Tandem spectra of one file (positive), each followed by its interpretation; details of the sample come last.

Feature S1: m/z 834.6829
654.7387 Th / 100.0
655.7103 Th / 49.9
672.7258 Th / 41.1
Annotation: Composition C48H93NNaO8+; not identified further. Another ion of the same compound would help confirm this. RT = 24.6 min

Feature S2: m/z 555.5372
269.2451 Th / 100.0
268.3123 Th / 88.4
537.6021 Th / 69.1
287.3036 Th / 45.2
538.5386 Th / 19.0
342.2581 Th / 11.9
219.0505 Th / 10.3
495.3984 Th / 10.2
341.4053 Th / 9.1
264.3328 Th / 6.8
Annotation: Tentative composition C35H71O4+. Another ion of the same compound would help confirm this. RT = 24.5 min

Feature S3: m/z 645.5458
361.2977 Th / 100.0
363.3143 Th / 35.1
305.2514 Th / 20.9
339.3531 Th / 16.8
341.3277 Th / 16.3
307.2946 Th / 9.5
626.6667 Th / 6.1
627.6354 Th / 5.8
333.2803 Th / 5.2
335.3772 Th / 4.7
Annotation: Tentative composition C39H74NaO5+. Another ion of the same compound would help confirm this. Confidence 0.72. RT = 24.5 min.
Peak assignments: 361.2977 C20H41O5+; 333.2803 C22H37O2+

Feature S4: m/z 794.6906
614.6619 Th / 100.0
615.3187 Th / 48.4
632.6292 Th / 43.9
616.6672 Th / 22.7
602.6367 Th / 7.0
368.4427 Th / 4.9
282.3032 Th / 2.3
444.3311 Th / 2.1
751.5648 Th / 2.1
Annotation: Tentatively the lipid HexCer 42:1;O2 (C48H93NO8, [M+H-H2O]+). Confidence 0.62. RT = 24.6 min.
Peak assignments: 632.6292 C46H80+•; 614.6619 C43H84N+ loss of C5H8O7

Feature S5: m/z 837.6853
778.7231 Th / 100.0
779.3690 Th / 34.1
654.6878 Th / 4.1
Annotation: Composition C47H95N2NaO6P+; not identified further. This scan alone may not settle the call. Much of the strong signal is not assigned to this ion. RT = 24.5 min

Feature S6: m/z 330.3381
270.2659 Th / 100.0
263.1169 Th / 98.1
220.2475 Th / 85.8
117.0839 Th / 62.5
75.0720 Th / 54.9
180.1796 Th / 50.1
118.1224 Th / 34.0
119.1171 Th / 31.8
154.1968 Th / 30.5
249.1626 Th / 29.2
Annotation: Tentative composition C20H44NO2+. Much of the strong signal is not assigned to this ion. RT = 24.5 min

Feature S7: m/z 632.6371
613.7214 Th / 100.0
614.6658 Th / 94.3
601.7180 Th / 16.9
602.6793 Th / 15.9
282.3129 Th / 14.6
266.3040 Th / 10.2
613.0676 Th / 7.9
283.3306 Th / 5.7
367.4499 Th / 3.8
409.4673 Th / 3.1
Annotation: Composition C42H82NO2+; not identified further. This scan alone may not settle the call. Much of the strong signal is not assigned to this ion. RT = 24.6 min

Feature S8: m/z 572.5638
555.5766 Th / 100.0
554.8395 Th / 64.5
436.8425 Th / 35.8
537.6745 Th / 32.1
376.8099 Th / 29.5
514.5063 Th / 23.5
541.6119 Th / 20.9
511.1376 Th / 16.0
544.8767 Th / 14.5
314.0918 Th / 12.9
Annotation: Reads as inorganic or metal-containing ion. Confidence 0.65. RT = 24.5 min

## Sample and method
Organism: Homo sapiens
MS platform: LTQ Orbitrap Velos
Study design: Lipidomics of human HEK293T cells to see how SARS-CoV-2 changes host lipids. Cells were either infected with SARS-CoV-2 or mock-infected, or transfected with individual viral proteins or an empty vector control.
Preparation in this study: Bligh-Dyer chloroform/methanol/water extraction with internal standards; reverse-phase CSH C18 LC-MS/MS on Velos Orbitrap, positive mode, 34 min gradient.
Sample metadata: material: cells; strain: HEK293T; time: 48 h; treatment: viral protein NSP11 plasmid
Study: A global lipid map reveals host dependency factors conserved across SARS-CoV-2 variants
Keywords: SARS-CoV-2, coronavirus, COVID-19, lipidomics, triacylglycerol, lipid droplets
